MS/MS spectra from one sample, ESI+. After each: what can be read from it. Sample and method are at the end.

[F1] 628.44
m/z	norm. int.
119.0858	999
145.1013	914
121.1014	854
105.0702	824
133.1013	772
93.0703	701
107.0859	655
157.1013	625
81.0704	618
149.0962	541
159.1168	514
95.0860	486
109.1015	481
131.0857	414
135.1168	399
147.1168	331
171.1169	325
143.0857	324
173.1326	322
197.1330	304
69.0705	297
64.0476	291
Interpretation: Fragments with one fitting formula: 173.1326 C13H17+, 171.1169 C13H15+, 159.1168 C12H15+, 157.1013 C12H13+, 149.0962 C10H13O+, 147.1168 C11H15+, 145.1013 C11H13+, 143.0857 C11H11+, 131.0857 C10H11+, 119.0858 C9H11+, 109.1015 C8H13+, 107.0859 C8H11+, 105.0702 C8H9+, 95.0860 C7H11+, 93.0703 C7H9+, 81.0704 C6H9+, 69.0705 C5H9+. Formula: undetermined. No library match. It comes off at 8.7 min.

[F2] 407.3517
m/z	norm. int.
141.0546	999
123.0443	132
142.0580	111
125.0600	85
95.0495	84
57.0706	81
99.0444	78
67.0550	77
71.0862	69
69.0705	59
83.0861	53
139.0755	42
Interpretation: Fragments with one fitting formula: 141.0546 C7H9O3+, 125.0600 C7H9O2+, 123.0443 C7H7O2+, 99.0444 C5H7O2+, 95.0495 C6H7O+, 83.0861 C6H11+. Formula: undetermined. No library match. It comes off at 8.7 min.

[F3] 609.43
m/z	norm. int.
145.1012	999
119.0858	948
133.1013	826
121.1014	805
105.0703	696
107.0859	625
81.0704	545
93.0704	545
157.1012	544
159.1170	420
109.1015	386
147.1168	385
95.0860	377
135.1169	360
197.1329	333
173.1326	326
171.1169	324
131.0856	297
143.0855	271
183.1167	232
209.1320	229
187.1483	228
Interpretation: Fragments with one fitting formula: 173.1326 C13H17+, 171.1169 C13H15+, 159.1170 C12H15+, 157.1012 C12H13+, 147.1168 C11H15+, 145.1012 C11H13+, 143.0855 C11H11+, 131.0856 C10H11+, 119.0858 C9H11+, 109.1015 C8H13+, 107.0859 C8H11+, 105.0703 C8H9+, 95.0860 C7H11+, 93.0704 C7H9+, 81.0704 C6H9+. Formula: undetermined. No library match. It comes off at 8.7 min.

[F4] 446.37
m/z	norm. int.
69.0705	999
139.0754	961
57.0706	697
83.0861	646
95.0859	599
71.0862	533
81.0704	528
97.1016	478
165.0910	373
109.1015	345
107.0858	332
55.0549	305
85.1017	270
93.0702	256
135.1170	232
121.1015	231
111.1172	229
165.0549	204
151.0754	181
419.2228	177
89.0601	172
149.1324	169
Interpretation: Best ion formula, uncertain: C29H49O3+. What was isolated is the M+1 isotope of that ion. It comes off at 8.7 min.

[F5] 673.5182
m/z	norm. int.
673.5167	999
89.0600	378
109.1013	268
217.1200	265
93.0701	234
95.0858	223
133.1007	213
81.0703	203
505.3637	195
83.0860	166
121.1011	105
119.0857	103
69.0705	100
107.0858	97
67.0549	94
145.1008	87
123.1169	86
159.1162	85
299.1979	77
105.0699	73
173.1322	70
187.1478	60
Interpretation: Fragments with one fitting formula: 173.1322 C13H17+, 123.1169 C9H15+, 119.0857 C9H11+, 109.1013 C8H13+, 107.0858 C8H11+, 105.0699 C8H9+, 95.0858 C7H11+, 93.0701 C7H9+, 89.0600 C4H9O2+, 83.0860 C6H11+, 81.0703 C6H9+. Formula: undetermined. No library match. It comes off at 8.7 min.

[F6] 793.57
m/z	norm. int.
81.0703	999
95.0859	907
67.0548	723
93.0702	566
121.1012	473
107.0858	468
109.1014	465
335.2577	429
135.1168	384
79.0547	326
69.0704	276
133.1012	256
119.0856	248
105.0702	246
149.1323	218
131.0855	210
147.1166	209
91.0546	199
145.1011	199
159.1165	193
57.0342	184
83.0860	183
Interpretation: Fragments with one fitting formula: 159.1165 C12H15+, 149.1323 C11H17+, 147.1166 C11H15+, 145.1011 C11H13+, 131.0855 C10H11+, 119.0856 C9H11+, 109.1014 C8H13+, 107.0858 C8H11+, 105.0702 C8H9+, 95.0859 C7H11+, 93.0702 C7H9+, 91.0546 C7H7+, 83.0860 C6H11+, 81.0703 C6H9+, 79.0547 C6H7+, 69.0704 C5H9+, 67.0548 C5H7+. Formula: undetermined. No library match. It comes off at 8.7 min.

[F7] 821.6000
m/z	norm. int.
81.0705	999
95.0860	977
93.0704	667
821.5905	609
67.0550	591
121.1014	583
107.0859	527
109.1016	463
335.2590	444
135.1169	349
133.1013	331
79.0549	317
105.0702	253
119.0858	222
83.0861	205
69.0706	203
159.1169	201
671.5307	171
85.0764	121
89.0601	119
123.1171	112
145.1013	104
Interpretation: Fragments with one fitting formula: 159.1169 C12H15+, 145.1013 C11H13+, 123.1171 C9H15+, 119.0858 C9H11+, 109.1016 C8H13+, 107.0859 C8H11+, 105.0702 C8H9+, 95.0860 C7H11+, 93.0704 C7H9+, 89.0601 C4H9O2+, 85.0764 C4H9N2+, 83.0861 C6H11+, 81.0705 C6H9+. Formula: undetermined. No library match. It comes off at 8.7 min.

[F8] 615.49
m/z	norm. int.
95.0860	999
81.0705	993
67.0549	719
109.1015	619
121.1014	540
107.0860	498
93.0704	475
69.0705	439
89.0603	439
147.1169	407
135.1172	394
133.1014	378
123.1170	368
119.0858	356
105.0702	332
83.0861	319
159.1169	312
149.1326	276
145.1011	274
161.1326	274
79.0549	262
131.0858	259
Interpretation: Fragments with one fitting formula: 161.1326 C12H17+, 159.1169 C12H15+, 149.1326 C11H17+, 147.1169 C11H15+, 145.1011 C11H13+, 131.0858 C10H11+, 123.1170 C9H15+, 119.0858 C9H11+, 109.1015 C8H13+, 107.0860 C8H11+, 105.0702 C8H9+, 95.0860 C7H11+, 93.0704 C7H9+, 89.0603 C4H9O2+, 83.0861 C6H11+, 81.0705 C6H9+. Formula: undetermined. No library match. It comes off at 8.7 min.

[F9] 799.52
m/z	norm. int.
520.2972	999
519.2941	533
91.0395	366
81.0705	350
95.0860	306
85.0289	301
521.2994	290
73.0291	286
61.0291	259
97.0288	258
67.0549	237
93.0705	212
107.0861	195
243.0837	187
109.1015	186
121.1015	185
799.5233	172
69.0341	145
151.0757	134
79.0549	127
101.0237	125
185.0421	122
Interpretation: Fragments with one fitting formula: 151.0757 C9H11O2+, 109.1015 C8H13+, 107.0861 C8H11+, 101.0237 C4H5O3+, 97.0288 C5H5O2+, 95.0860 C7H11+, 93.0705 C7H9+, 91.0395 C3H7O3+, 85.0289 C4H5O2+, 81.0705 C6H9+. Formula: undetermined. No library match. It comes off at 8.7 min.

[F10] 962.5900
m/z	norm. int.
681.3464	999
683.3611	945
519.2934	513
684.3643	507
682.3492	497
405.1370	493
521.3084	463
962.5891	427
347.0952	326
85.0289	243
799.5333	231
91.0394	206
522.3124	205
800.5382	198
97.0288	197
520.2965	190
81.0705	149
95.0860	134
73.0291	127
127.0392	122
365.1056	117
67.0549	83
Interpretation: Fragments with one fitting formula: 127.0392 C6H7O3+, 97.0288 C5H5O2+, 95.0860 C7H11+, 91.0394 C3H7O3+, 85.0289 C4H5O2+. Formula: undetermined. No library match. It comes off at 8.8 min.

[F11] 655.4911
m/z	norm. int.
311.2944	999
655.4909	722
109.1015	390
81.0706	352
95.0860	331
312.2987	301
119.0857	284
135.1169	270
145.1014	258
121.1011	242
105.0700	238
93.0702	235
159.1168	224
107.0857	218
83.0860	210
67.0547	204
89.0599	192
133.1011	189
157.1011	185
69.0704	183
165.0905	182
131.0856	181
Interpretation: Fragments with one fitting formula: 159.1168 C12H15+, 157.1011 C12H13+, 145.1014 C11H13+, 131.0856 C10H11+, 119.0857 C9H11+, 109.1015 C8H13+, 107.0857 C8H11+, 105.0700 C8H9+, 95.0860 C7H11+, 93.0702 C7H9+, 89.0599 C4H9O2+, 83.0860 C6H11+, 69.0704 C5H9+, 67.0547 C5H7+. Formula: undetermined. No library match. It comes off at 8.8 min.

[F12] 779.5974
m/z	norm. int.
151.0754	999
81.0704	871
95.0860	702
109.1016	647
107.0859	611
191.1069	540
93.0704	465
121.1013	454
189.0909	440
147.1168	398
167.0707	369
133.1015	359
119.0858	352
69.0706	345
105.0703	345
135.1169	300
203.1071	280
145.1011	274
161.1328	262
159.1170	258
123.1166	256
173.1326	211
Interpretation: Fragments with one fitting formula: 173.1326 C13H17+, 167.0707 C9H11O3+, 161.1328 C12H17+, 159.1170 C12H15+, 147.1168 C11H15+, 145.1011 C11H13+, 123.1166 C9H15+, 119.0858 C9H11+, 109.1016 C8H13+, 107.0859 C8H11+, 105.0703 C8H9+, 95.0860 C7H11+, 93.0704 C7H9+, 81.0704 C6H9+. Formula: undetermined. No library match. It comes off at 8.8 min.

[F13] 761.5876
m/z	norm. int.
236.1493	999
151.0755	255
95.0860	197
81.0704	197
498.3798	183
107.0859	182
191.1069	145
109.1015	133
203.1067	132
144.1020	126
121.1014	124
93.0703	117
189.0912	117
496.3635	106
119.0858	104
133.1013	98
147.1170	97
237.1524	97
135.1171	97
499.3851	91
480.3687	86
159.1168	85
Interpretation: Fragments with one fitting formula: 159.1168 C12H15+, 151.0755 C9H11O2+, 147.1170 C11H15+, 144.1020 C7H14NO2+, 119.0858 C9H11+, 109.1015 C8H13+, 107.0859 C8H11+, 95.0860 C7H11+, 93.0703 C7H9+, 81.0704 C6H9+. Formula: undetermined. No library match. It comes off at 8.8 min.

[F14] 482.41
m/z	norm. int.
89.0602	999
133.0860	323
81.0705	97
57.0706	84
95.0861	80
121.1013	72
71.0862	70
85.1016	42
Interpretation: Fragments with one fitting formula: 95.0861 C7H11+, 89.0602 C4H9O2+. Formula: undetermined. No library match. It comes off at 8.8 min.

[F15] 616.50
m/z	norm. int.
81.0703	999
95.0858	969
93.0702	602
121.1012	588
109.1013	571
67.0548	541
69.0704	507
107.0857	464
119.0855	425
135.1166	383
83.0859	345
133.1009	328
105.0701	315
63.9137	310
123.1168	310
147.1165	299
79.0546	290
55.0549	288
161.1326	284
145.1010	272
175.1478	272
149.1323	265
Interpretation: Best ion formula, uncertain: C39H67O5+. It comes off at 8.8 min.

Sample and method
Sample origin: Euphorbiaceae
Acquired on: Q-Exactive Plus
Study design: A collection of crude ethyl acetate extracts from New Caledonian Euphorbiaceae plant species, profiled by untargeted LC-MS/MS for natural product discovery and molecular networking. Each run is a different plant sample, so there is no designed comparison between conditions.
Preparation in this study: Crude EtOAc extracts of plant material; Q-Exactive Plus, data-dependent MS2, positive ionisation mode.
Sample: setting: New Caledonia; extract: ethyl acetate; method: Q-Exactive Plus, ddMS2, positive mode; material: plant crude extract
Title: New Caledonian Euphorbiaceae part1
Accession: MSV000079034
